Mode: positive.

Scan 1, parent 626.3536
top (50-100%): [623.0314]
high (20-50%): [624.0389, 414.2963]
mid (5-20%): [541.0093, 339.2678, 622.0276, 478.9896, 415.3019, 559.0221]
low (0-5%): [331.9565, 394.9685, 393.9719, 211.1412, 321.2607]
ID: Ion formula C32H52NO11+; adduct and structure open. Some main peaks are unassigned, so the spectrum may be mixed. Eluted at 292 s.

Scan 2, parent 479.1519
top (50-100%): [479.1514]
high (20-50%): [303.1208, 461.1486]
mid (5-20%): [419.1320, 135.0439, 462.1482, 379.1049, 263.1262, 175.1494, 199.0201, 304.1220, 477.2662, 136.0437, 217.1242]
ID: Ion formula probably C21H28NaO11+. Eluted at 252 s.
Peak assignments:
- 135.0439 C8H7O2+
- 175.1494 C13H19+
- 217.1242 C14H17O2+
- 303.1208 C15H20NaO5+
- 419.1320 C19H24NaO9+
- 479.1514 C21H28NaO11+ precursor

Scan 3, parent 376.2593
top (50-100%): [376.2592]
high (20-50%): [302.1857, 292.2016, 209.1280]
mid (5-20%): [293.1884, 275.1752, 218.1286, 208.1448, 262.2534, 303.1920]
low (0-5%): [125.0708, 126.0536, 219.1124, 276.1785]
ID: Tentatively CC(C)(C)C(=O)Nc1cc(NC(=O)C(C)(C)C)cc(NC(=O)C(C)(C)C)c1 (C21H33N3O3, [M+H]+). Likely class: Benzene and substituted derivatives. Eluted at 329 s.
Possible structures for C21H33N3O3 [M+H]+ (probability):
- CC(C)(C)C(=O)Nc1cc(NC(=O)C(C)(C)C)cc(NC(=O)C(C)(C)C)c1 (0.70)
- not listed (0.30)
Peak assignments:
- 125.0708 C6H9N2O+
- 126.0536 C6H8NO2+
- 208.1448 C11H18N3O+
- 209.1280 C11H17N2O2+
- 218.1286 C12H16N3O+
- 219.1124 C12H15N2O2+
- 262.2534 C18H32N+
- 275.1752 C16H23N2O2+
- 292.2016 C16H26N3O2+
- 302.1857 C17H24N3O2+
- 376.2592 C21H34N3O3+ precursor

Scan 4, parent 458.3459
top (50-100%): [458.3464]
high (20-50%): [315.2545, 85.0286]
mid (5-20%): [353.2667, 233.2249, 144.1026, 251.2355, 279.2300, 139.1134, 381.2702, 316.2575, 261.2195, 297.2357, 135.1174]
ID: Tentatively the lipid CAR 18:1;O2 (C25H47NO6, [M+H]+). Eluted at 340 s.
Peak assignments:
- 85.0286 C4H5O2+
- 135.1174 C10H15+
- 139.1134 C9H15O+
- 144.1026 C7H14NO2+
- 233.2249 C17H29+
- 251.2355 C17H31O+
- 279.2300 C18H31O2+
- 315.2545 C18H35O4+
- 353.2667 C21H37O4+
- 458.3464 C25H48NO6+ precursor

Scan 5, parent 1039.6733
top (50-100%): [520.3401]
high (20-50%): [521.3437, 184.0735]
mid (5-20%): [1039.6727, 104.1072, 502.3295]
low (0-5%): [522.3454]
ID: Ion formula probably C52H101N2O14P2+. Some main peaks are unassigned, so the spectrum may be mixed. Eluted at 381 s.

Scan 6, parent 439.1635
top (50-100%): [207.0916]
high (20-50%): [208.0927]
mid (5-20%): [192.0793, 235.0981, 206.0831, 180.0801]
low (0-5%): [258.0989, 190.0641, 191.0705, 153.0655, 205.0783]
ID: [M+H]+ of C22H23ClN6O2; a weak lead is CC(O)CCc1nc(Cl)c(CO)n1Cc1ccc(-c2ccccc2-c2nn[nH]n2)cc1 or something close to it. Eluted at 238 s.
Possible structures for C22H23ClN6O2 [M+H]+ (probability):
- CC(O)CCc1nc(Cl)c(CO)n1Cc1ccc(-c2ccccc2-c2nn[nH]n2)cc1 (0.41)
- CCCC(O)c1nc(Cl)c(CO)n1Cc1ccc(-c2ccccc2-c2nn[nH]n2)cc1 (0.06)
- not listed (0.53)

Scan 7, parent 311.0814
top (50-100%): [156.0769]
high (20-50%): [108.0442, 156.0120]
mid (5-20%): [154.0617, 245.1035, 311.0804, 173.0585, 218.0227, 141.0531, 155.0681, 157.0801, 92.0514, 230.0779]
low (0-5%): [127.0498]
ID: Likely Sulfadimethoxine, COc1cc(NS(=O)(=O)c2ccc(N)cc2)nc(OC)n1 (C12H14N4O4S, [M+H]+). Likely class: Benzene and substituted derivatives. Eluted at 228 s.
Possible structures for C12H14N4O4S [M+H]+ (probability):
- Sulfadimethoxine, COc1cc(NS(=O)(=O)c2ccc(N)cc2)nc(OC)n1 (0.79)
- sulphamoprine, COc1cc(OC)nc(NS(=O)(=O)c2ccc(N)cc2)n1 (0.09)
- Sulfadoxine, COc1ncnc(NS(=O)(=O)c2ccc(N)cc2)c1OC (0.05)
- not listed (0.07)
Peak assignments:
- 108.0442 C6H6NO+
- 127.0498 C5H7N2O2+
- 154.0617 C6H8N3O2+
- 156.0120 C6H6NO2S+
- 156.0769 C6H10N3O2+
- 218.0227 C6H8N3O4S+
- 245.1035 C12H13N4O2+
- 311.0804 C12H15N4O4S+ precursor

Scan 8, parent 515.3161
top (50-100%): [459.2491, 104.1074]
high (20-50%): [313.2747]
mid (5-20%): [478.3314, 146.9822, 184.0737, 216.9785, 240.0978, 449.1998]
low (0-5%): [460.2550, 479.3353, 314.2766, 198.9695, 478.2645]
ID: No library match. No confident formula. Precursor loses C4H8 to 459.2491. Small ions: 104.1074 C5H14NO+. Possible markers: 104.1074 (choline). Eluted at 395 s.

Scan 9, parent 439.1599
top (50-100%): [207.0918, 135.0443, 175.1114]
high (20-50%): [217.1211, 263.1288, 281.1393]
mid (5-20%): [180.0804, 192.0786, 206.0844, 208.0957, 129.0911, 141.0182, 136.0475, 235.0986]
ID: [M+H]+ of C22H23ClN6O2; a weak lead is CC(O)CCc1nc(Cl)c(CO)n1Cc1ccc(-c2ccccc2-c2nn[nH]n2)cc1 or something close to it. A better scan would help confirm this. Eluted at 262 s.
Possible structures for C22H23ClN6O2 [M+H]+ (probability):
- CC(O)CCc1nc(Cl)c(CO)n1Cc1ccc(-c2ccccc2-c2nn[nH]n2)cc1 (0.33)
- CCCC(O)c1nc(Cl)c(CO)n1Cc1ccc(-c2ccccc2-c2nn[nH]n2)cc1 (0.05)
- not listed (0.62)
Peak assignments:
- 129.0911 C7H13O2+
- 175.1114 C12H15O+

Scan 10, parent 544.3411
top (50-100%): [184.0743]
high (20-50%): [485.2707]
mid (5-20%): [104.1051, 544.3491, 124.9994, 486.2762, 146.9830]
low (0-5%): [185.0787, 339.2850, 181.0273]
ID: Probably LPC 20:4, C28H50NO7P, as [M+H]+. Eluted at 412 s.
Peak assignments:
- 124.9994 C2H6O4P+
- 146.9830 C4H4O4P+
- 485.2707 C25H42O7P+

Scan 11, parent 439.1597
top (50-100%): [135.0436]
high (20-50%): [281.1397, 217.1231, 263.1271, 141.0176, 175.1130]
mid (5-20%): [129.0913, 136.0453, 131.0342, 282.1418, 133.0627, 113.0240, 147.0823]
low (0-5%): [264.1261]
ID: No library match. No confident formula. Precursor loses C6H8O6 to 263.1271. Small ions: 113.0240 C5H5O3+. Eluted at 256 s.

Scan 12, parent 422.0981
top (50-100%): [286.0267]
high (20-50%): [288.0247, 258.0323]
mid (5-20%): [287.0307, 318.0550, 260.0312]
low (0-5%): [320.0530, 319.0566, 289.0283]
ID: Likely O-Des[2-aminoethyl]-O-carboxymethyl dehydroamlodipine, CCOC(=O)c1c(COCC(=O)O)nc(C)c(C(=O)OC)c1-c1ccccc1Cl (C20H20ClNO7, [M+H]+). Eluted at 300 s.
Possible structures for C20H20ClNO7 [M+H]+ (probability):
- O-Des[2-aminoethyl]-O-carboxymethyl dehydroamlodipine, CCOC(=O)c1c(COCC(=O)O)nc(C)c(C(=O)OC)c1-c1ccccc1Cl (0.88)
- not listed (0.12)
Peak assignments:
- 258.0323 C14H9ClNO2+
- 260.0312 C10H11ClNO5+
- 286.0267 C15H9ClNO3+
- 318.0550 C16H13ClNO4+
- 320.0530 C12H15ClNO7+

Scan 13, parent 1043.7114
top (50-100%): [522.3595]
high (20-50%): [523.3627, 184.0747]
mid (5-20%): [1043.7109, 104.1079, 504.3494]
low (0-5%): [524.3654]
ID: Ion formula C52H105N2O14P2+; adduct and structure open. Some main peaks are unassigned, so the spectrum may be mixed. Eluted at 404 s.

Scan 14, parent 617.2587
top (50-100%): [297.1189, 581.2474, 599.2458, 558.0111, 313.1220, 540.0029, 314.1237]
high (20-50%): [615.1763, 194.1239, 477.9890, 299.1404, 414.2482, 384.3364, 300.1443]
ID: Ion formula probably C33H37N4O8+. A better scan would help confirm this. Eluted at 315 s.

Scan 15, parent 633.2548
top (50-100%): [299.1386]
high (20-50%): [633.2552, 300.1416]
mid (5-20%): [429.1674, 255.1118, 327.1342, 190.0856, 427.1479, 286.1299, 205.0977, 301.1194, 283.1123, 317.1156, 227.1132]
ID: Ion formula probably C33H37N4O9+. Eluted at 316 s.
Peak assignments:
- 190.0856 C11H12NO2+
- 205.0977 C11H13N2O2+
- 286.1299 C13H20NO6+
- 633.2552 C33H37N4O9+ precursor

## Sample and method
Sample origin: Homo sapiens
MS platform: maXis
Study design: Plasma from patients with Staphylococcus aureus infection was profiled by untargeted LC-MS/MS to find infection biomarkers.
Run details: material: plasma
Study: S aureus infection biomarkers
Tags: GNPS, Metabolomics, plasma, human
